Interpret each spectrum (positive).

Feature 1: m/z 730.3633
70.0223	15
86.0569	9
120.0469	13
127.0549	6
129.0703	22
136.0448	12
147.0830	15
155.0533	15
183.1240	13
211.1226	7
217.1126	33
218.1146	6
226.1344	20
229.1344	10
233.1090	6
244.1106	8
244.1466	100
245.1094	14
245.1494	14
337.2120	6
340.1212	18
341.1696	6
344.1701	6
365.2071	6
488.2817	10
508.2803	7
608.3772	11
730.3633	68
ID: Small ions: 129.0703 C10H9+, 127.0549 C10H7+. RT 2.9 min.

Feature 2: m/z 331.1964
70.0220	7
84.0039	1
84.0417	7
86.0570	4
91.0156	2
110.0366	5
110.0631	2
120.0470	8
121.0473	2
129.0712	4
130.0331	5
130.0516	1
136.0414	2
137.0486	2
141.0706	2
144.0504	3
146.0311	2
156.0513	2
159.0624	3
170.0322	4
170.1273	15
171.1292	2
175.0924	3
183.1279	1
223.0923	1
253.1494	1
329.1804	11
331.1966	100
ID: No confident match or formula. RT 3.3 min.

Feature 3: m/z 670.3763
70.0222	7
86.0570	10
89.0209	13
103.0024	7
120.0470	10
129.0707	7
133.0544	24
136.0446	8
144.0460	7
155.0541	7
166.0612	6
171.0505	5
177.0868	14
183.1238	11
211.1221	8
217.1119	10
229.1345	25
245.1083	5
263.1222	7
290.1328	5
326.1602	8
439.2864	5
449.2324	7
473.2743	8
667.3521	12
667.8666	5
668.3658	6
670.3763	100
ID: Small ions: 129.0707 C10H9+, 103.0024 C3H3O4+. RT 3.4 min.

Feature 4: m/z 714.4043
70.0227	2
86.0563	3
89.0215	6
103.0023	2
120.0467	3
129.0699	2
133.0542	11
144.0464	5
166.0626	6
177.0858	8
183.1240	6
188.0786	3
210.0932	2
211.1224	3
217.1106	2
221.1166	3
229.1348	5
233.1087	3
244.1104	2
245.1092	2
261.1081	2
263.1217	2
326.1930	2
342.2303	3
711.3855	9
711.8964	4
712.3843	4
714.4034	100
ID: Small ions: 129.0699 C10H9+, 103.0023 C3H3O4+. RT 3.4 min.

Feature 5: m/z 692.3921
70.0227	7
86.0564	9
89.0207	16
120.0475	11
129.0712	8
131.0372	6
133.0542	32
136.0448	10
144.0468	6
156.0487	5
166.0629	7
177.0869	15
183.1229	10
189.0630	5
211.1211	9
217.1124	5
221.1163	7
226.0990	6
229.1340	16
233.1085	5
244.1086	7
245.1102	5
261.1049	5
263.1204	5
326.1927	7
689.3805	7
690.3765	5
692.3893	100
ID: Not annotated. RT 3.5 min.

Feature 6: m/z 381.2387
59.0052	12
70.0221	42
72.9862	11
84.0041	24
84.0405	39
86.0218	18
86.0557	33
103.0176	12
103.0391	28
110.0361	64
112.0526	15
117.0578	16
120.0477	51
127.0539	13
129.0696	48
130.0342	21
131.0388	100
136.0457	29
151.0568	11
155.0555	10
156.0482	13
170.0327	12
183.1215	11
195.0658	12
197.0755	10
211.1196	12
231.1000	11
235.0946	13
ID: Small ions: 129.0696 C10H9+, 127.0539 C10H7+, 103.0391 C4H7O3+. RT 3.5 min.

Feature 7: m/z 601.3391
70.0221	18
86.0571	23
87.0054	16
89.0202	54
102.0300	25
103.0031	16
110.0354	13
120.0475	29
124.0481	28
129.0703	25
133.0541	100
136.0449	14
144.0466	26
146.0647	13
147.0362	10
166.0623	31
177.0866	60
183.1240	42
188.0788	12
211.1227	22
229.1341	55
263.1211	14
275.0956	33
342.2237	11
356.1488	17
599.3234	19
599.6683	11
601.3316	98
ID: Small ions: 129.0703 C10H9+, 103.0031 C3H3O4+. RT 3.6 min.

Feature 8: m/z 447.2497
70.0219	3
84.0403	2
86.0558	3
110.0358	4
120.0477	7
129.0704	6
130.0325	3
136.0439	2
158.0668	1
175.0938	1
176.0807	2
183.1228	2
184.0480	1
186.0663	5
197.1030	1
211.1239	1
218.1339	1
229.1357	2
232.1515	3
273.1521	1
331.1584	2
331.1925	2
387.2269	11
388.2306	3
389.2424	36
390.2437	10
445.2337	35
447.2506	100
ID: Precursor loses C2H4O2 to 387.2269. Small ions: 129.0704 C10H9+. RT 3.6 min.

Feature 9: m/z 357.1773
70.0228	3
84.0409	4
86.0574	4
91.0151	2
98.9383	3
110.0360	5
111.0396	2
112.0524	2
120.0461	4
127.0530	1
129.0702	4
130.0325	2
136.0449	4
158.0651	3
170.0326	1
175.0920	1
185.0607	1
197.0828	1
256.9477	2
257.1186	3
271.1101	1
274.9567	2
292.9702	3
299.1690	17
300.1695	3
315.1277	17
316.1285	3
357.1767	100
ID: Small ions: 129.0702 C10H9+. RT 3.6 min.

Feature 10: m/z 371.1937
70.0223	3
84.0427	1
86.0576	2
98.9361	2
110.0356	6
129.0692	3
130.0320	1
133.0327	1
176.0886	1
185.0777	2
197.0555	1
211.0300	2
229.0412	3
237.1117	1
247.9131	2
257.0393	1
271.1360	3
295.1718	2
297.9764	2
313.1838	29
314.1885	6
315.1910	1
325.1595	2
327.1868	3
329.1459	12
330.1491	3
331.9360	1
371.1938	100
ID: Precursor loses C3H6 to 329.1459. Small ions: 129.0692 C10H9+. RT 3.9 min.

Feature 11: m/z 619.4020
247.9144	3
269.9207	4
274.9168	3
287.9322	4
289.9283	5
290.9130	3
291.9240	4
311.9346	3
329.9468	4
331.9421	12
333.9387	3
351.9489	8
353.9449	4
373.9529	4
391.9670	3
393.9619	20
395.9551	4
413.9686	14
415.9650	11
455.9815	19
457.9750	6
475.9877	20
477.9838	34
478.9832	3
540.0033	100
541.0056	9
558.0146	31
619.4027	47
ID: Tentative composition C39H55O6+. This spectrum alone may not be enough to confirm it. Much of the strong signal is not assigned to this ion. RT 4.5 min.

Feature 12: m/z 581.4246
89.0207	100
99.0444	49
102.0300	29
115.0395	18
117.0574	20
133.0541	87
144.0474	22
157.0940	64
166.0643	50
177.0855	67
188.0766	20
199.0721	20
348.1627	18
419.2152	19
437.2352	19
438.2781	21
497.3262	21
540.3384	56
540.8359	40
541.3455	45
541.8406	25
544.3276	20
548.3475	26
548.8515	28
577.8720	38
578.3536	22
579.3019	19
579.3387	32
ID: Small ions: 115.0395 C5H7O3+, 99.0444 C5H7O2+. RT 5.1 min.

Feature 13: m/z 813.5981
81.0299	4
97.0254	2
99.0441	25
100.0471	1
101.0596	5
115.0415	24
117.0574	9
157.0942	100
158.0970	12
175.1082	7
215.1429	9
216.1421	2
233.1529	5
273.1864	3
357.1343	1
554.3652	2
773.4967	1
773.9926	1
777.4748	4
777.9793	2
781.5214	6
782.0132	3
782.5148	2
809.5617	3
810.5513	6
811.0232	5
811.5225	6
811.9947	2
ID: Small ions: 101.0596 C5H9O2+, 99.0441 C5H7O2+. RT 5.8 min.

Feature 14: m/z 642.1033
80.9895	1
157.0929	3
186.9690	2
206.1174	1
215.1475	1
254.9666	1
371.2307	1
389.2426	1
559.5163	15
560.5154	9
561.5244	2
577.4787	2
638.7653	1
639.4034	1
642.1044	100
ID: Reads as inorganic or metal-containing ion. Confidence 0.80. RT 8.6 min.

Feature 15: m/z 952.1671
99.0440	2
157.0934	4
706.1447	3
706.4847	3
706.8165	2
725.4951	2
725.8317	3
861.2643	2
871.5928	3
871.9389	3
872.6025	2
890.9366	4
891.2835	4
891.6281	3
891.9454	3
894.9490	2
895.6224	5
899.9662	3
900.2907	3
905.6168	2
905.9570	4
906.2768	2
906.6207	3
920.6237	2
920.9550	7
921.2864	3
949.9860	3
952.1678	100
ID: Small ions: 99.0440 C5H7O2+. RT 8.7 min.

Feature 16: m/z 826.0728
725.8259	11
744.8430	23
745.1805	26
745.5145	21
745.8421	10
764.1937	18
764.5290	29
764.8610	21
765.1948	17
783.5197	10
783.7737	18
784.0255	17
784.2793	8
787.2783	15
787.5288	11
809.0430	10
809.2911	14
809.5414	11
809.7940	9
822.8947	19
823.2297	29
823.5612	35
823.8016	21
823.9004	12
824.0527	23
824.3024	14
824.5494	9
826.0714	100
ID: Precursor loses NH3 to 809.0430, C3H6 to 784.0255. RT 9.1 min.

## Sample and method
Organism: Paenibacillus
Instrument: impact HD
Preparation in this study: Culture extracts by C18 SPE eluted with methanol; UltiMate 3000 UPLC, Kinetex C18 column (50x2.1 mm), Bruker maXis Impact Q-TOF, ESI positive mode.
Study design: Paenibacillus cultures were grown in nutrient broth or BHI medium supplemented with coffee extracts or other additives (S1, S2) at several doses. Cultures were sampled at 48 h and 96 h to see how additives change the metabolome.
Treatment: no additive
Medium: Nutrient Broth
Material: bacterial culture extract
Time: 96 h
Project: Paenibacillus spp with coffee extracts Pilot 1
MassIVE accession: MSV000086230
